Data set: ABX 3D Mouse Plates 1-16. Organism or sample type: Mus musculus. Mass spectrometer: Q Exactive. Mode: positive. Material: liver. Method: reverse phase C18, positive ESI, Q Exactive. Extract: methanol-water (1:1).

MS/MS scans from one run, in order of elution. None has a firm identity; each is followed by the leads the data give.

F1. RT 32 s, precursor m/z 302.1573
# s (>50%)
85.0286 [C4H5O2+], 302.1603 [precursor], 70.0655 [C4H8N+], 113.0598 [C6H9O2+ (loss of C8H15NO4)]
# m (15-50%)
201.1237, 197.0815 [C10H13O4+ (loss of C4H11NO2)], 60.0812 [C3H10N+], 243.0862 [C11H15O6+ (loss of C3H9N)], 171.1131, 159.0653 [C7H11O4+ (loss of C7H13NO2)], 71.0496 [C4H7O+], 225.0759 [C11H13O5+ (loss of C3H11NO)]
# w (<15%)
84.0810 [C5H10N+], 74.0603 [C3H8NO+], 199.1074, 141.0550 [C7H9O3+ (loss of C7H15NO3)], 110.0713, 102.0916 [C5H12NO+], 202.1068 [C9H16NO4+ (loss of C5H8O2)], 144.1025 [C7H14NO2+ (loss of C7H10O4)], 127.0865, 299.2146
Assignment: C14H24NO6+; most likely C14H23NO6 as [M+H]+. No structure assigned.

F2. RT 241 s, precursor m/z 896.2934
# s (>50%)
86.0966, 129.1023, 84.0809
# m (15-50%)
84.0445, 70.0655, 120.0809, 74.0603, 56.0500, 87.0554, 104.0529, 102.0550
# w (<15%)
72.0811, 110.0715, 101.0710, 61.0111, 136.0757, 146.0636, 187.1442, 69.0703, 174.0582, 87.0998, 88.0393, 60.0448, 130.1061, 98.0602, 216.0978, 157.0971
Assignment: Small ions: 136.0757 C8H10NO+, 129.1023 C6H13N2O+, 120.0809 C8H10N+, 110.0715 C5H8N3+, 102.0550 C4H8NO2+, 101.0710 C4H9N2O+, 88.0393 C3H6NO2+, 87.0554 C3H7N2O+, 86.0966 C5H12N+, 84.0809 C5H10N+, 84.0445 C4H6NO+, 74.0603 C3H8NO+, 72.0811 C4H10N+, 70.0655 C4H8N+, 69.0703 C5H9+, 60.0448 C2H6NO+, 56.0500 C3H6N+. Often a marker: 120.0809 (phenylalanine immonium), 86.0966 (leucine or isoleucine immonium), 84.0809 (lysine or pipecolate immonium); isomers are possible.

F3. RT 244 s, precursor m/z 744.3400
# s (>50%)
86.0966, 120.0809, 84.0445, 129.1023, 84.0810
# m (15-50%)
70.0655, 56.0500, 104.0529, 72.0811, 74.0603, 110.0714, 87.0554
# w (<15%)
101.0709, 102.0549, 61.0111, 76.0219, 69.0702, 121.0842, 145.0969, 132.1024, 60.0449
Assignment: Small ions: 145.0969 C6H13N2O2+, 132.1024 C6H14NO2+, 129.1023 C6H13N2O+, 120.0809 C8H10N+, 110.0714 C5H8N3+, 102.0549 C4H8NO2+, 101.0709 C4H9N2O+, 87.0554 C3H7N2O+, 86.0966 C5H12N+, 84.0810 C5H10N+, 84.0445 C4H6NO+, 74.0603 C3H8NO+, 72.0811 C4H10N+, 70.0655 C4H8N+, 69.0702 C5H9+, 56.0500 C3H6N+. Often a marker: 120.0809 (phenylalanine immonium), 110.0714 (histidine immonium), 86.0966 (leucine or isoleucine immonium); isomers are possible.

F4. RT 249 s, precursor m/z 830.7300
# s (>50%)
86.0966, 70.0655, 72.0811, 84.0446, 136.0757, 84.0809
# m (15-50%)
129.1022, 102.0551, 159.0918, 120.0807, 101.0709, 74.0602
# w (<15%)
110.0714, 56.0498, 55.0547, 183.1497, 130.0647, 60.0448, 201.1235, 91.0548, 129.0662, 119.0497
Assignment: Small ions: 159.0918 C10H11N2+, 136.0757 C8H10NO+, 130.0647 C9H8N+, 129.1022 C6H13N2O+, 120.0807 C8H10N+, 110.0714 C5H8N3+, 102.0551 C4H8NO2+, 101.0709 C4H9N2O+, 86.0966 C5H12N+, 84.0809 C5H10N+, 84.0446 C4H6NO+, 74.0602 C3H8NO+, 72.0811 C4H10N+, 70.0655 C4H8N+, 56.0498 C3H6N+, 55.0547 C4H7+. Often a marker: 159.0918 (tryptophan immonium), 136.0757 (tyrosine immonium), 120.0807 (phenylalanine immonium); isomers are possible.

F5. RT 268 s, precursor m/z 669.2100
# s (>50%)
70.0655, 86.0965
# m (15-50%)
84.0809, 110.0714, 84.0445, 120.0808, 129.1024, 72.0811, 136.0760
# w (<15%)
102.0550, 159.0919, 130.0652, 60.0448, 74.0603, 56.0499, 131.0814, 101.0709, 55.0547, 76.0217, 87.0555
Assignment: Formula candidates: C24H37N4O18+, score 0.38. Small ions: 159.0919 C10H11N2+, 136.0760 C8H10NO+, 131.0814 C5H11N2O2+, 130.0652 C9H8N+, 129.1024 C6H13N2O+, 120.0808 C8H10N+, 110.0714 C5H8N3+, 102.0550 C4H8NO2+, 101.0709 C4H9N2O+, 87.0555 C3H7N2O+, 86.0965 C5H12N+, 84.0809 C5H10N+, 84.0445 C4H6NO+, 74.0603 C3H8NO+, 72.0811 C4H10N+, 70.0655 C4H8N+, 60.0448 C2H6NO+, 56.0499 C3H6N+, 55.0547 C4H7+. Often a marker: 136.0760 (tyrosine immonium), 120.0808 (phenylalanine immonium), 110.0714 (histidine immonium); isomers are possible.

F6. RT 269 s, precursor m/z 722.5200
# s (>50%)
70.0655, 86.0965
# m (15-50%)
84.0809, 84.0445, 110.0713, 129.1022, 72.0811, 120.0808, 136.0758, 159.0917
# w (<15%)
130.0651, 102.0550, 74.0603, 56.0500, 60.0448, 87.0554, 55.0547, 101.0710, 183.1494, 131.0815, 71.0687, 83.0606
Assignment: Small ions: 159.0917 C10H11N2+, 136.0758 C8H10NO+, 130.0651 C9H8N+, 129.1022 C6H13N2O+, 120.0808 C8H10N+, 110.0713 C5H8N3+, 102.0550 C4H8NO2+, 101.0710 C4H9N2O+, 87.0554 C3H7N2O+, 86.0965 C5H12N+, 84.0809 C5H10N+, 84.0445 C4H6NO+, 74.0603 C3H8NO+, 72.0811 C4H10N+, 70.0655 C4H8N+, 60.0448 C2H6NO+, 56.0500 C3H6N+, 55.0547 C4H7+. Often a marker: 159.0917 (tryptophan immonium), 136.0758 (tyrosine immonium), 120.0808 (phenylalanine immonium); isomers are possible.

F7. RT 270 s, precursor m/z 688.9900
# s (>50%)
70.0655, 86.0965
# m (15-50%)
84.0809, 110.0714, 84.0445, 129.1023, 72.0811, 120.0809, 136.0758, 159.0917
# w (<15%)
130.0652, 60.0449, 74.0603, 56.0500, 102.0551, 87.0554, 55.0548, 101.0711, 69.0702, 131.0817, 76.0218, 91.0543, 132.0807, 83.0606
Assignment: Small ions: 159.0917 C10H11N2+, 136.0758 C8H10NO+, 131.0817 C5H11N2O2+, 130.0652 C9H8N+, 129.1023 C6H13N2O+, 120.0809 C8H10N+, 110.0714 C5H8N3+, 102.0551 C4H8NO2+, 101.0711 C4H9N2O+, 87.0554 C3H7N2O+, 86.0965 C5H12N+, 84.0809 C5H10N+, 84.0445 C4H6NO+, 74.0603 C3H8NO+, 72.0811 C4H10N+, 70.0655 C4H8N+, 69.0702 C5H9+, 60.0449 C2H6NO+, 56.0500 C3H6N+, 55.0548 C4H7+. Often a marker: 159.0917 (tryptophan immonium), 136.0758 (tyrosine immonium), 120.0809 (phenylalanine immonium); isomers are possible.

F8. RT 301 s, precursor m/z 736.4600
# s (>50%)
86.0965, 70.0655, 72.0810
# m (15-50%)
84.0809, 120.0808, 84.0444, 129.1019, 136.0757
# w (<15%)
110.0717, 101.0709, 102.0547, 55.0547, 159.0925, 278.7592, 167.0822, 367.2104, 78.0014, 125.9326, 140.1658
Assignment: Small ions: 136.0757 C8H10NO+, 120.0808 C8H10N+, 110.0717 C5H8N3+, 102.0547 C4H8NO2+, 101.0709 C4H9N2O+, 86.0965 C5H12N+, 84.0809 C5H10N+, 84.0444 C4H6NO+, 72.0810 C4H10N+, 70.0655 C4H8N+, 55.0547 C4H7+. Often a marker: 136.0757 (tyrosine immonium), 120.0808 (phenylalanine immonium), 86.0965 (leucine or isoleucine immonium); isomers are possible.

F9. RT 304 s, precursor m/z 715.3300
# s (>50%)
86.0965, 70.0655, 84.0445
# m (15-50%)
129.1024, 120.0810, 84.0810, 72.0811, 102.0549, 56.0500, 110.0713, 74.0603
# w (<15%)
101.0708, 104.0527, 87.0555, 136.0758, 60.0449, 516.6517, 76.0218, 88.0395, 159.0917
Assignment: Small ions: 136.0758 C8H10NO+, 129.1024 C6H13N2O+, 120.0810 C8H10N+, 110.0713 C5H8N3+, 102.0549 C4H8NO2+, 101.0708 C4H9N2O+, 87.0555 C3H7N2O+, 86.0965 C5H12N+, 84.0810 C5H10N+, 84.0445 C4H6NO+, 74.0603 C3H8NO+, 72.0811 C4H10N+, 70.0655 C4H8N+, 60.0449 C2H6NO+, 56.0500 C3H6N+. Often a marker: 120.0810 (phenylalanine immonium), 110.0713 (histidine immonium), 86.0965 (leucine or isoleucine immonium); isomers are possible.

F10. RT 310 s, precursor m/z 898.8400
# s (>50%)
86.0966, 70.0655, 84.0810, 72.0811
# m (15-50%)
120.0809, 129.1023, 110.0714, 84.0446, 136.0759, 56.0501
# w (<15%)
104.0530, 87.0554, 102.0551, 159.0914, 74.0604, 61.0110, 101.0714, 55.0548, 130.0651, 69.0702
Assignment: Small ions: 159.0914 C10H11N2+, 136.0759 C8H10NO+, 129.1023 C6H13N2O+, 120.0809 C8H10N+, 110.0714 C5H8N3+, 102.0551 C4H8NO2+, 101.0714 C4H9N2O+, 87.0554 C3H7N2O+, 86.0966 C5H12N+, 84.0810 C5H10N+, 84.0446 C4H6NO+, 74.0604 C3H8NO+, 72.0811 C4H10N+, 70.0655 C4H8N+, 56.0501 C3H6N+. Often a marker: 136.0759 (tyrosine immonium), 120.0809 (phenylalanine immonium), 110.0714 (histidine immonium); isomers are possible.

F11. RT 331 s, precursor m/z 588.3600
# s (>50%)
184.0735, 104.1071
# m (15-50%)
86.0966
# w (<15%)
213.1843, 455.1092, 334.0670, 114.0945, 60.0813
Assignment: Small ions: 104.1071 C5H14NO+, 86.0966 C5H12N+. Often a marker: 104.1071 (choline); isomers are possible.

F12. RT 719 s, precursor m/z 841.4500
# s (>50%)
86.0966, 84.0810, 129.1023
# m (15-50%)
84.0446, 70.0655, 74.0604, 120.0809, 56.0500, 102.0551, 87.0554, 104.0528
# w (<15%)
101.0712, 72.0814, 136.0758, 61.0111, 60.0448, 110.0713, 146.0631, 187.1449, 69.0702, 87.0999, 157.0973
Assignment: Small ions: 157.0973 C7H13N2O2+, 136.0758 C8H10NO+, 129.1023 C6H13N2O+, 120.0809 C8H10N+, 110.0713 C5H8N3+, 102.0551 C4H8NO2+, 101.0712 C4H9N2O+, 87.0554 C3H7N2O+, 86.0966 C5H12N+, 84.0810 C5H10N+, 84.0446 C4H6NO+, 74.0604 C3H8NO+, 72.0814 C4H10N+, 70.0655 C4H8N+, 69.0702 C5H9+, 60.0448 C2H6NO+, 56.0500 C3H6N+. Often a marker: 120.0809 (phenylalanine immonium), 86.0966 (leucine or isoleucine immonium), 84.0810 (lysine or pipecolate immonium); isomers are possible.

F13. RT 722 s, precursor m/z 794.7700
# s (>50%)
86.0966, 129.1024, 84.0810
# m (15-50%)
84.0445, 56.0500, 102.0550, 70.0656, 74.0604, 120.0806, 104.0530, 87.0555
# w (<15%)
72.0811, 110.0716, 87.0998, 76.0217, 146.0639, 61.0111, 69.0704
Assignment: Small ions: 129.1024 C6H13N2O+, 120.0806 C8H10N+, 110.0716 C5H8N3+, 102.0550 C4H8NO2+, 87.0555 C3H7N2O+, 86.0966 C5H12N+, 84.0810 C5H10N+, 84.0445 C4H6NO+, 74.0604 C3H8NO+, 72.0811 C4H10N+, 70.0656 C4H8N+, 56.0500 C3H6N+. Often a marker: 120.0806 (phenylalanine immonium), 86.0966 (leucine or isoleucine immonium), 84.0810 (lysine or pipecolate immonium); isomers are possible.
